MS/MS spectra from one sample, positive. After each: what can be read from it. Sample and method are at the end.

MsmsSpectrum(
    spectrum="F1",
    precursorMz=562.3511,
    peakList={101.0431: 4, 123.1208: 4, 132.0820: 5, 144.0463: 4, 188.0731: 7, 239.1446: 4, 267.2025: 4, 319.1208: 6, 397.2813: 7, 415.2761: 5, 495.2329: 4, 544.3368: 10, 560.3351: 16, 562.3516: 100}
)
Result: The ion is C33H49NNaO5+. This scan alone may not settle the call. Eluted at 6.3 min.

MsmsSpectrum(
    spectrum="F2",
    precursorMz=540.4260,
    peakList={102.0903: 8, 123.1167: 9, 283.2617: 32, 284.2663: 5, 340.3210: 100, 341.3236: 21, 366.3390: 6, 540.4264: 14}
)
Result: Likely formula C31H57NO6 ([M+H]+, ion C31H58NO6+). Class: Fatty Acyls. Eluted at 7.1 min.
Ranked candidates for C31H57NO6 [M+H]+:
0.23 CCCCCCCCCCCCCCCC(=O)OCCN1C(C)(C)CC(OC(=O)CCC(=O)O)CC1(C)C (in silico)
0.77 none of these

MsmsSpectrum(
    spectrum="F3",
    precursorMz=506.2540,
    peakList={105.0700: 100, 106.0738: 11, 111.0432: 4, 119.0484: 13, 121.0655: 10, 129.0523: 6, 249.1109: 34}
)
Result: [M+NH4]+ of C30H32O6; a weak lead is Cc1ccc(C2OCC(C3OC(c4ccc(C)cc4)OC4COC(c5ccc(C)cc5)OC43)O2)cc1 or something close to it. Eluted at 7.5 min.
Ranked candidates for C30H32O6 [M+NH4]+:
0.19 Cc1ccc(C2OCC(C3OC(c4ccc(C)cc4)OC4COC(c5ccc(C)cc5)OC43)O2)cc1
0.81 none of these

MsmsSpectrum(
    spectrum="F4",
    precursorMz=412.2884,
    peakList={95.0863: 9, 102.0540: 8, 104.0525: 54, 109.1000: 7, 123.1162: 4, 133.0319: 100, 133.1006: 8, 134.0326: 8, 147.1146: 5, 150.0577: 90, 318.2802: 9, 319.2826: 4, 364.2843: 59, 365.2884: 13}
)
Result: Neutral losses: CH4S to 364.2843. A weak lead: FA 18:2 amide of methionine, C23H41NO3S, [M+H]+. Eluted at 7.6 min.

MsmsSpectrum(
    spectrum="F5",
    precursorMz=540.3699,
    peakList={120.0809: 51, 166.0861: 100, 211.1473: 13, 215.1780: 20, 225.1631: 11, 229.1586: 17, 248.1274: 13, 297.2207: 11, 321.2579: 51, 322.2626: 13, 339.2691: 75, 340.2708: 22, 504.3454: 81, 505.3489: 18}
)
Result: Likely Phe-DCA, CC(CCC(=O)NC(Cc1ccccc1)C(=O)O)C1CCC2C3CCC4CC(O)CCC4(C)C3CC(O)C12C (C33H49NO5, [M+H]+). Class: Steroids and steroid derivatives. Eluted at 6.3 min.
Ranked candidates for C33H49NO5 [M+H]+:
0.72 Phe-DCA, CC(CCC(=O)NC(Cc1ccccc1)C(=O)O)C1CCC2C3CCC4CC(O)CCC4(C)C3CC(O)C12C
0.04 Phenylalanine conjugated chenodeoxycholic acid, CC(CCC(=O)NC(Cc1ccccc1)C(=O)O)C1CCC2C3C(O)CC4CC(O)CCC4(C)C3CCC12C
0.24 none of these

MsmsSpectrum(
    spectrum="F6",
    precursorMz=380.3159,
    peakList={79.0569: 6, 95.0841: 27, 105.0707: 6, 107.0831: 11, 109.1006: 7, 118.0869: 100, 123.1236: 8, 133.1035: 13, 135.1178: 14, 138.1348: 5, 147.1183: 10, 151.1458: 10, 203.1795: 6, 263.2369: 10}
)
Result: A weak lead: FA 18:2 amide of valine, C23H41NO3, [M+H]+. Eluted at 7.7 min.

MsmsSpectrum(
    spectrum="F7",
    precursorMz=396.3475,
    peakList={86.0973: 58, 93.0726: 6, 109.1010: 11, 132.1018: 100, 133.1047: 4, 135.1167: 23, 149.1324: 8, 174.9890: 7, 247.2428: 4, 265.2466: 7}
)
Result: Likely the lipid FA 18:1 amide of leucine (C24H45NO3, [M+H]+). This scan alone may not settle the call. Eluted at 8.3 min.

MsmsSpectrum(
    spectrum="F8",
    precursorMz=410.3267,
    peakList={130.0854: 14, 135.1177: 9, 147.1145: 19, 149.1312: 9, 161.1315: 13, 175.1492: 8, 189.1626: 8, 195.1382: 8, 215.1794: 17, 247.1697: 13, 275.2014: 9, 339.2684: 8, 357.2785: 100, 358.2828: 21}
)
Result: The ion is C24H44NO4+. Class: Steroids and steroid derivatives. This scan alone may not settle the call. Eluted at 6.0 min.
Ranked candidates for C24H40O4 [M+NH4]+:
0.10 Deoxycholic acid, CC(CCC(=O)O)C1CCC2C3CCC4CC(O)CCC4(C)C3CC(O)C12C
0.04 Hyodeoxycholic acid, CC(CCC(=O)O)C1CCC2C3CC(O)C4CC(O)CCC4(C)C3CCC12C
0.04 3beta,4beta-Dihydroxy-5beta-cholan-24-oic acid, CC(CCC(=O)O)C1CCC2C3CCC4C(O)C(O)CCC4(C)C3CCC12C
0.03 ChenoDeoxyCholic acid, CC(CCC(=O)O)C1CCC2C3C(O)CC4CC(O)CCC4(C)C3CCC12C
0.79 none of these

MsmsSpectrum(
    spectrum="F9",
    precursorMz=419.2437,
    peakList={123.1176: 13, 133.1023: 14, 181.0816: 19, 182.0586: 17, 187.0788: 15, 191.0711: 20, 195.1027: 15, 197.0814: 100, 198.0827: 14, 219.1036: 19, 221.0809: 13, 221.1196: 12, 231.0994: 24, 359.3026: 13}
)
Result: The ion is C24H35O6+. This scan alone may not settle the call. Eluted at 6.8 min.

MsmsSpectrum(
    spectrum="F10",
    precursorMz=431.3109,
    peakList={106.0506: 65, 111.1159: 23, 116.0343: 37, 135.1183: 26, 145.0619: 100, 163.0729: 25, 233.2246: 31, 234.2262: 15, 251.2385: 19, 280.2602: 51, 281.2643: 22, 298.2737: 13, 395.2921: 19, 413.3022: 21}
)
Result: The ion is C22H43N2O6+. This scan alone may not settle the call. Eluted at 6.5 min.

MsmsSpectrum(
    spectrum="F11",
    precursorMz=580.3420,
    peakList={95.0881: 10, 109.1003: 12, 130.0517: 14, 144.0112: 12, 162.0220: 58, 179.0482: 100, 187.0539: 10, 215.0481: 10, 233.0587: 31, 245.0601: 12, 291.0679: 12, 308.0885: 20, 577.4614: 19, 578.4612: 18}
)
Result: [M+H]+ of C30H49N3O6S; a weak lead is CC(C)=CCCC(C)=CCCC(C)=CCCC(C)=CCNC(CCC(=O)NC(CS)C(=O)NCC(=O)O)C(=O)O or something close to it. Class: Carboxylic acids and derivatives. Eluted at 6.4 min.
Ranked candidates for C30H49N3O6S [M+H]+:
0.40 CC(C)=CCCC(C)=CCCC(C)=CCCC(C)=CCNC(CCC(=O)NC(CS)C(=O)NCC(=O)O)C(=O)O
0.20 CC(C)=CCCC(C)=CCCC(C)=CCCC(C)=CCSCC(NC(=O)CCC(N)C(=O)O)C(=O)NCC(=O)O
0.40 none of these

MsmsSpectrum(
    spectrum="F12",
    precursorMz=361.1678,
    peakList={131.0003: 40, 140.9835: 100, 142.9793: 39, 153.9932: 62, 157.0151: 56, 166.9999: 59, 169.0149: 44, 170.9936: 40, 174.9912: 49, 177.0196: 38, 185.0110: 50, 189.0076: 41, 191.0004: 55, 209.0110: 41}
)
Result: Reads as metal adduct ion. Eluted at 7.8 min.

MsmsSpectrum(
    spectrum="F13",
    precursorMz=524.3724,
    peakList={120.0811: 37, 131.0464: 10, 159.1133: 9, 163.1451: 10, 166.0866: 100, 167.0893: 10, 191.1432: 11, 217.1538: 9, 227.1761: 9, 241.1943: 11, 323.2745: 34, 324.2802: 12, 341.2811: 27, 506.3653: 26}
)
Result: [M+H]+ of C33H49NO4; a weak lead is phenylalaninolithocholic acid, CC(CCC(=O)NC(Cc1ccccc1)C(=O)O)C1CCC2C3CCC4CC(O)CCC4(C)C3CCC12C or something close to it. This scan alone may not settle the call. Eluted at 7.0 min.
Ranked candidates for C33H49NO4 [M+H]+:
0.26 phenylalaninolithocholic acid, CC(CCC(=O)NC(Cc1ccccc1)C(=O)O)C1CCC2C3CCC4CC(O)CCC4(C)C3CCC12C
0.03 COC(=O)C(NC(=O)CCC(C)C1CCC2C3CCC4CC(O)CCC4(C)C3CCC12C)c1ccccc1
0.71 none of these

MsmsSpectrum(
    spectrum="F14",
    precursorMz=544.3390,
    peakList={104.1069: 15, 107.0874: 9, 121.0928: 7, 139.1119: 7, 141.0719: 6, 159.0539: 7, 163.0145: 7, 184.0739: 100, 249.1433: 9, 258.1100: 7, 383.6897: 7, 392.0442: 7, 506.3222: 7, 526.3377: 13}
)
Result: Likely formula C28H50NO7P ([M+H]+, ion C28H51NO7P+). Class: Glycerophospholipids. Eluted at 6.4 min.

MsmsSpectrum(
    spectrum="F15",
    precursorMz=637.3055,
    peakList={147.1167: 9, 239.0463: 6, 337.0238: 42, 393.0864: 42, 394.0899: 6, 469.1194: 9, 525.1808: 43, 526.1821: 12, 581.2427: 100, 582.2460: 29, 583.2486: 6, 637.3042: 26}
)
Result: Neutral losses: C4H8 to 581.2427. Tentative composition C33H51O8P2+. Eluted at 8.1 min.
Ranked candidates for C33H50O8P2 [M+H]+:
0.47 CC(C)(C)c1ccc(OP2(=O)OCC3(CO2)COP(=O)(Oc2ccc(C(C)(C)C)cc2C(C)(C)C)OC3)c(C(C)(C)C)c1
0.53 none of these

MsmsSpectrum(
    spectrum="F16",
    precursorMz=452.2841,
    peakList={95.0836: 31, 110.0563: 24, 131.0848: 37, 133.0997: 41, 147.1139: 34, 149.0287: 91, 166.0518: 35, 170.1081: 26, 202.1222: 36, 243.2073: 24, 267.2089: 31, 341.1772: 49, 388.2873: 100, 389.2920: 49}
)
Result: Tentative composition C25H42NO4S+. This scan alone may not settle the call. Eluted at 6.8 min.

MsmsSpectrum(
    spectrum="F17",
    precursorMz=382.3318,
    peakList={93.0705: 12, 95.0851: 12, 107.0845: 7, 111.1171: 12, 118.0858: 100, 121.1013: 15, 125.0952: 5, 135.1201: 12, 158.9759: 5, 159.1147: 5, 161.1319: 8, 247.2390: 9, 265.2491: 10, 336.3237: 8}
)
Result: A weak lead: FA 18:1 amide of norvaline, C23H43NO3, [M+H]+. Eluted at 8.1 min.

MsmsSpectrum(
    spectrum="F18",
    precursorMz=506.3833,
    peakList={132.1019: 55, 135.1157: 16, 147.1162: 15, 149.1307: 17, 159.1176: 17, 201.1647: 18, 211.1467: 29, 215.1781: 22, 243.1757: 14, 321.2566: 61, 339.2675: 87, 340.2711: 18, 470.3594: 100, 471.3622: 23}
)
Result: The ion is C30H52NO5+. This scan alone may not settle the call. Eluted at 6.2 min.

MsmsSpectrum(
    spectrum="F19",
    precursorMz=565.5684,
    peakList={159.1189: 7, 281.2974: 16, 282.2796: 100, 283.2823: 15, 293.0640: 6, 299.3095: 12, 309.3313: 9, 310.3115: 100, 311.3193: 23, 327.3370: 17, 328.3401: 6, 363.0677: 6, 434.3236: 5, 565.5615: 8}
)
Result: The ion is C36H73N2O2+. This scan alone may not settle the call. Eluted at 9.0 min.

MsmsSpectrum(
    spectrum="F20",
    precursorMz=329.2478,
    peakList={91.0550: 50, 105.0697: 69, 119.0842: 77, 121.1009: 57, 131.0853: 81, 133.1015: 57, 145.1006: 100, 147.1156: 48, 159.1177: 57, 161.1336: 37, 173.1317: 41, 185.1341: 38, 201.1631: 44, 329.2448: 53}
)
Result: Small ions: 145.1006 C11H13+, 133.1015 C10H13+, 131.0853 C10H11+, 121.1009 C9H13+, 105.0697 C8H9+. No confident formula. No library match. Eluted at 7.8 min.

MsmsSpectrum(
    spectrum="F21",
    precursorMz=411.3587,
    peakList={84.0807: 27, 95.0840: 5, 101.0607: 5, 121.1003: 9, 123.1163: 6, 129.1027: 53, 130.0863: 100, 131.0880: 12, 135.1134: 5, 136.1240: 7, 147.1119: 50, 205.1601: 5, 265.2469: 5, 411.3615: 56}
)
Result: Small ions: 130.0863 C6H12NO2+, 129.1027 C6H13N2O+, 123.1163 C9H15+, 84.0807 C5H10N+. Possible markers: 84.0807 (lysine or pipecolate immonium). No confident formula. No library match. Eluted at 6.3 min.

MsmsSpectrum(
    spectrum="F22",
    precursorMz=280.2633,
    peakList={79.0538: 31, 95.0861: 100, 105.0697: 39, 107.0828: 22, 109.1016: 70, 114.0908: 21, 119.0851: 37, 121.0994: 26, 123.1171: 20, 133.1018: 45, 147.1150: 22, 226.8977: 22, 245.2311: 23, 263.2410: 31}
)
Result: A weak lead: FA 18:2 amide, C18H33NO, [M+H]+. Eluted at 7.4 min.

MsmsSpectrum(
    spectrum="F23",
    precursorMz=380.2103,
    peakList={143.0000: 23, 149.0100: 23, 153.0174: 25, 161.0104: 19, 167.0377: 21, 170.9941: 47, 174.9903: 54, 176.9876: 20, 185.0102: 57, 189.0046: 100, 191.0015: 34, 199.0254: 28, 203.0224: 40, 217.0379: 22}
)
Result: Reads as metal adduct ion. Eluted at 8.4 min.

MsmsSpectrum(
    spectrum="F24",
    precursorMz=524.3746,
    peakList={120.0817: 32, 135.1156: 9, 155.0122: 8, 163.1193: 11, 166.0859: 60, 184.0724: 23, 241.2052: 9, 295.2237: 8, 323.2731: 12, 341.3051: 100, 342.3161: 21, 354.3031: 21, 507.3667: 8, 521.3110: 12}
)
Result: [M+H]+ of C33H49NO4; a weak lead is phenylalaninolithocholic acid, CC(CCC(=O)NC(Cc1ccccc1)C(=O)O)C1CCC2C3CCC4CC(O)CCC4(C)C3CCC12C or something close to it. This scan alone may not settle the call. Eluted at 7.0 min.
Ranked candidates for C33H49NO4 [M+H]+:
0.26 phenylalaninolithocholic acid, CC(CCC(=O)NC(Cc1ccccc1)C(=O)O)C1CCC2C3CCC4CC(O)CCC4(C)C3CCC12C
0.03 COC(=O)C(NC(=O)CCC(C)C1CCC2C3CCC4CC(O)CCC4(C)C3CCC12C)c1ccccc1
0.71 none of these

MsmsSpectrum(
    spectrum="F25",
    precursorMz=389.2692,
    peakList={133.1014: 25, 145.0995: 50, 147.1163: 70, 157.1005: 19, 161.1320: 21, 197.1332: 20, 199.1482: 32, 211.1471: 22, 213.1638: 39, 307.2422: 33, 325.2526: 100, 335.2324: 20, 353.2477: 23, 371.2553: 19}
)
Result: Neutral losses: 2 H2O to 353.2477, CH2O2 + H2O to 325.2526. Tentatively 3,12-Diketocholanic acid, CC(CCC(=O)O)C1CCC2C3CCC4CC(=O)CCC4(C)C3CC(=O)C12C (C24H36O4, [M+H]+). Class: Steroids and steroid derivatives. Eluted at 5.7 min.
Ranked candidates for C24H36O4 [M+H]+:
0.69 3,12-Diketocholanic acid, CC(CCC(=O)O)C1CCC2C3CCC4CC(=O)CCC4(C)C3CC(=O)C12C
0.03 7,12-Dioxo-5beta-cholan-24-oic acid, CC(CCC(=O)O)C1CCC2C3C(=O)CC4CCCCC4(C)C3CC(=O)C12C
0.28 none of these

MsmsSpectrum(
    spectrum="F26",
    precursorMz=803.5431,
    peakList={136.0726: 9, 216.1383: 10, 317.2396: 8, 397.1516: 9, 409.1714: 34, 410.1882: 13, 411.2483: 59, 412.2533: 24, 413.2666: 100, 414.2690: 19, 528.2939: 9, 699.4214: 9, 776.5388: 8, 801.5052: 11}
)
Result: Tentative composition C48H76NaO8+. Eluted at 5.7 min.

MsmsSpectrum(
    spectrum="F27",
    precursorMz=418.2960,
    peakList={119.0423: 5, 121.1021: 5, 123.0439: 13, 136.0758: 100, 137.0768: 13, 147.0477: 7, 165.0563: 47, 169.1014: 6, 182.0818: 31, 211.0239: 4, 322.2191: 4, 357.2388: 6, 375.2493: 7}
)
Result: A weak lead: FA 16:1 amide of tyrosine, C25H39NO4, [M+H]+. Eluted at 7.1 min.

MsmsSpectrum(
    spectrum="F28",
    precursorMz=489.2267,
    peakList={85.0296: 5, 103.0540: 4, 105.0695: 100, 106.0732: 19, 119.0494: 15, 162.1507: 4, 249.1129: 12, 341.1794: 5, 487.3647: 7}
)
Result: Tentative composition C30H33O6+. This ion alone may not settle the call. Eluted at 7.5 min.

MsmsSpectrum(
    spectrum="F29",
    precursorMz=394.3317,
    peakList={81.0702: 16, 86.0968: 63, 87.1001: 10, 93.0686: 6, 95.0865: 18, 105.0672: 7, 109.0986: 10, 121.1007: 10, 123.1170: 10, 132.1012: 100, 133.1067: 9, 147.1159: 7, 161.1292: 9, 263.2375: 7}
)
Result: A weak lead: FA 18:2 amide of leucine, C24H43NO3, [M+H]+. Eluted at 7.9 min.

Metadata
Source: Mus musculus
Acquired on: impact
Extract: methanol-water (1:1)
Health: healthy
Material: caecum tissue
Method: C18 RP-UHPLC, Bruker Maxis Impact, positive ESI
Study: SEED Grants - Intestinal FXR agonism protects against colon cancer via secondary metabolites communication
